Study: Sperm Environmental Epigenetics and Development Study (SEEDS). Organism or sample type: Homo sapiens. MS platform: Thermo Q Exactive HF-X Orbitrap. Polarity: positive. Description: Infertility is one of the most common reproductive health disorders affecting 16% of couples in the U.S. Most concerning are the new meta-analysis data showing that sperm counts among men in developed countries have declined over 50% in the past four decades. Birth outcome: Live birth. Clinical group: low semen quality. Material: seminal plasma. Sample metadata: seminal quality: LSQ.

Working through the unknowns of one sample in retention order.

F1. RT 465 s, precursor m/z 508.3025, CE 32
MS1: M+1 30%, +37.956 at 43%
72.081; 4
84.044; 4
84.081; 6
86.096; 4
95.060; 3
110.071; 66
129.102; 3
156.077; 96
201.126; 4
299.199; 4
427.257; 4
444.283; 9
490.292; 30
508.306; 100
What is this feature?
Mass differences fit H2O to 490.292. Formula candidates: C26H42N3O7+ 0.57. The first would be C26H41N3O7 as [M+H]+. Assuming C26H42N3O7+: main product ions: 490.292 C26H40N3O6+, 156.077 C6H10N3O2+, 110.071 C5H8N3+, 84.081 C5H10N+. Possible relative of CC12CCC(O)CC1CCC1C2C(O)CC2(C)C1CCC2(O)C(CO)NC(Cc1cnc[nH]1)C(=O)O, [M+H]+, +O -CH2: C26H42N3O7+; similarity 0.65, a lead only.

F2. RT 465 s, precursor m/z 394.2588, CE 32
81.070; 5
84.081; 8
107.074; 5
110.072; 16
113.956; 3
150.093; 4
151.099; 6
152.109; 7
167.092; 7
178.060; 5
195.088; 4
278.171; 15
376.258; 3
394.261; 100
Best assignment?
Composition C22H36NO5+; not identified further. This scan alone may not settle the call. The spectrum may be mixed.

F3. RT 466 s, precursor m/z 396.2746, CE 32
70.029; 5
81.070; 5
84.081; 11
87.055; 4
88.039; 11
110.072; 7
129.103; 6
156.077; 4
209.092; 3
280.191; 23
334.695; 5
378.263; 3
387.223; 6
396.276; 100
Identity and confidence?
Best ion formula, uncertain: C22H38NO5+. The spectrum may be mixed.
Possible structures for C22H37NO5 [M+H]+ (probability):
- Prostaglandin H2-ethanolamine, CCCCCC(O)C=CC1C2CC(OO2)C1CC=CCCCC(=O)NCCO: 38%
- not listed: 62%
Peak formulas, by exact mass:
- 396.276: C22H38NO5+ precursor
- 378.263: C22H36NO4+ (loss of H2O)
- 280.191: C16H26NO3+
- 88.039: C3H6NO2+
- 84.081: C5H10N+
- 81.070: C6H9+
- 70.029: C3H4NO+

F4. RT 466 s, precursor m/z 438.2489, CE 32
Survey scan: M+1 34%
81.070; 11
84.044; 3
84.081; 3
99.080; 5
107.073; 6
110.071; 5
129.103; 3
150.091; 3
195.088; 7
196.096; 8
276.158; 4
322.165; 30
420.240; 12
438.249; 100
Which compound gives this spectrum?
Best ion formula, uncertain: C23H36NO7+.
Peak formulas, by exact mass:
- 438.249: C23H36NO7+ precursor
- 322.165: C17H24NO5+
- 196.096: C10H14NO3+
- 150.091: C9H12NO+
- 107.073: C7H9N+•
- 99.080: C6H11O+
- 84.081: C5H10N+
- 84.044: C4H6NO+
- 81.070: C6H9+

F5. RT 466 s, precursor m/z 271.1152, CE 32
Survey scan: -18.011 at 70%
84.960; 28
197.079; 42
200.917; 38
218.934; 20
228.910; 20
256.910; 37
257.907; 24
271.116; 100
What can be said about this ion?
Best ion formula, uncertain: C11H20NaO6+. This ion alone may not settle the call. Some main peaks are unassigned, so the spectrum may be mixed.

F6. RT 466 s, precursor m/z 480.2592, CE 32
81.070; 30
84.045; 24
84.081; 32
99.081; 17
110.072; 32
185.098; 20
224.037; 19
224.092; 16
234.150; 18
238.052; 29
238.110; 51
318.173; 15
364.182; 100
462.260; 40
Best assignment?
Low-mass fragments fit 110.072 C5H8N3+, 99.081 C6H11O+, 84.081 C5H10N+, 84.045 C4H6NO+, 81.070 C6H9+. Possible markers: 110.072 (histidine immonium), 84.081 (lysine or pipecolate immonium), 84.045 (glutamate or glutamine fragment). The spectrum may be mixed.

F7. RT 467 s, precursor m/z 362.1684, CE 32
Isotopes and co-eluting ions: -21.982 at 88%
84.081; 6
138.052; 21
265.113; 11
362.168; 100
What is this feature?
Best ion formula, uncertain: C16H25N3NaO5+. This scan alone may not settle the call.
Possible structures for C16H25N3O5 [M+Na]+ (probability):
- CCC(C)C(NC(=O)C1CCC(=O)N1)C(=O)N1CCCC1C(=O)O: 30%
- CC(C)CC(NC(=O)C1CCC(=O)N1)C(=O)N1CCCC1C(=O)O: 7%
- CCCCC(NC(=O)C1CCC(=O)N1)C(=O)N1CCCC1C(=O)O: 4%
- not listed: 59%
Peak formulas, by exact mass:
- 362.168: C16H25N3NaO5+ precursor
- 138.052: C5H9NNaO2+
- 84.081: C5H10N+

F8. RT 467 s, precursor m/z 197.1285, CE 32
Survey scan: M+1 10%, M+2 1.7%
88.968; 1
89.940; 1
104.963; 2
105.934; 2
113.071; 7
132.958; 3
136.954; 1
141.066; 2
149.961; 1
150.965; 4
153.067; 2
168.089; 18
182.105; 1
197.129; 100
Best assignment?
Best ion formula, uncertain: C10H17N2O2+.
Peak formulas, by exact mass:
- 197.129: C10H17N2O2+ precursor
- 168.089: C8H12N2O2+•
- 153.067: C7H9N2O2+ (loss of C3H8)
- 141.066: C6H9N2O2+ (loss of C4H8)
- 113.071: C5H9N2O+ (loss of C5H8O)

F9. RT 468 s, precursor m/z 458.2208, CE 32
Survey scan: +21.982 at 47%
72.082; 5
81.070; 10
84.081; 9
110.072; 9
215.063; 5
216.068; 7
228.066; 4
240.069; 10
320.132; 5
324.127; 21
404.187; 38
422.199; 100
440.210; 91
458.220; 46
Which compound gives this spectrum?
Mass differences fit H2O to 440.210, 2 H2O to 422.199. Low-mass fragments fit 84.081 C5H10N+, 81.070 C6H9+. Formula candidates: C25H33ClN3O3+ 0.10.

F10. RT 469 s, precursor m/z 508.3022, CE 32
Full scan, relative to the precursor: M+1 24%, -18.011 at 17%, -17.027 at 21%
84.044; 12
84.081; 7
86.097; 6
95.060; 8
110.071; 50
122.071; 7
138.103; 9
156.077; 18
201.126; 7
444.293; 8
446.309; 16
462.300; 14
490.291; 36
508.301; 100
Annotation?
Ion C26H42N3O7+, likely [M+H]+ of C26H41N3O7; structure open.
Possible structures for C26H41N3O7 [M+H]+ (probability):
- CCCCCC(O)C=CC1C(O)CC(=O)C1CCCCC(O)CC(=O)NC(Cc1cnc[nH]1)C(=O)O (in silico): 11%
- not listed: 89%
Peak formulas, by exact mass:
- 508.301: C26H42N3O7+ precursor
- 490.291: C26H40N3O6+ (loss of H2O)
- 201.126: C12H15N3+•
- 156.077: C6H10N3O2+
- 138.103: C7H12N3+
- 122.071: C6H8N3+
- 110.071: C5H8N3+
- 95.060: C5H7N2+
- 86.097: C5H12N+
- 84.081: C5H10N+
- 84.044: C4H6NO+

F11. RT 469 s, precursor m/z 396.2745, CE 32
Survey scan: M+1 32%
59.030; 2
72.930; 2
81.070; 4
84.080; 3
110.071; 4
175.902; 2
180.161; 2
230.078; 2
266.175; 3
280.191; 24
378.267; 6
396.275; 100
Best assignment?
Best ion formula, uncertain: C22H38NO5+. This scan alone may not settle the call.
Possible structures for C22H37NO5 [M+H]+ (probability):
- Prostaglandin H2-ethanolamine, CCCCCC(O)C=CC1C2CC(OO2)C1CC=CCCCC(=O)NCCO: 28%
- not listed: 72%
Peak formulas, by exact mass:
- 396.275: C22H38NO5+ precursor
- 280.191: C16H26NO3+
- 266.175: C15H24NO3+
- 84.080: C5H10N+
- 81.070: C6H9+

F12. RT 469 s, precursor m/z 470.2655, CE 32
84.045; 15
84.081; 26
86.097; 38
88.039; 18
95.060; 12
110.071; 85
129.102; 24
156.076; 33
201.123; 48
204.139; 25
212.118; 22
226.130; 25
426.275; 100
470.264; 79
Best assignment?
Best ion formula, uncertain: C26H36N3O5+. This scan alone may not settle the call. The spectrum may be mixed.
Peak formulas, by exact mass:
- 470.264: C26H36N3O5+ precursor
- 426.275: C25H36N3O3+ (loss of CO2)
- 212.118: C13H14N3+
- 204.139: C13H18NO+
- 201.123: C9H17N2O3+
- 156.076: C6H10N3O2+
- 129.102: C6H13N2O+
- 110.071: C5H8N3+
- 95.060: C5H7N2+
- 88.039: C3H6NO2+
- 86.097: C5H12N+
- 84.081: C5H10N+
- 84.045: C4H6NO+

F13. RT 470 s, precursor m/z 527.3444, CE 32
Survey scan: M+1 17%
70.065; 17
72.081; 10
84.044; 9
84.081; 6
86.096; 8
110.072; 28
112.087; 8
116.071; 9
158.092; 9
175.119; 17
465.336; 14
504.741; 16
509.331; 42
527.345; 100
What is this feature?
Best ion formula, uncertain: C26H47N4O7+.
Peak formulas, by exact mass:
- 527.345: C26H47N4O7+ precursor
- 175.119: C6H15N4O2+
- 158.092: C6H12N3O2+
- 116.071: C5H10NO2+
- 112.087: C5H10N3+
- 110.072: C5H8N3+
- 86.096: C5H12N+
- 84.081: C5H10N+
- 84.044: C4H6NO+
- 72.081: C4H10N+
- 70.065: C4H8N+

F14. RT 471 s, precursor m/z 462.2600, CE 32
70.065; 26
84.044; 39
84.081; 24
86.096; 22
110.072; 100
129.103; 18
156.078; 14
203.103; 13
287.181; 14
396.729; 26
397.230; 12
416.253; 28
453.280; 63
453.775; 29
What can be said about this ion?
Low-mass fragments fit 129.103 C6H13N2O+, 110.072 C5H8N3+, 86.096 C5H12N+, 84.081 C5H10N+, 84.044 C4H6NO+, 70.065 C4H8N+. Possible markers: 110.072 (histidine immonium), 86.096 (leucine or isoleucine immonium), 84.081 (lysine or pipecolate immonium). The spectrum may be mixed.

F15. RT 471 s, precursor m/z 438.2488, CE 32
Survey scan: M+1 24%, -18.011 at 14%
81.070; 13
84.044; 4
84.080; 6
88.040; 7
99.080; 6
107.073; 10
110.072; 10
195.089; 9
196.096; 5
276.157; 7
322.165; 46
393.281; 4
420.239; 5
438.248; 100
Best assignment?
Best ion formula, uncertain: C23H36NO7+.
Peak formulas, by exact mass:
- 438.248: C23H36NO7+ precursor
- 420.239: C23H34NO6+ (loss of H2O)
- 322.165: C17H24NO5+
- 195.089: C10H13NO3+•
- 107.073: C7H9N+•
- 99.080: C6H11O+
- 88.040: C3H6NO2+
- 84.080: C5H10N+
- 84.044: C4H6NO+
- 81.070: C6H9+
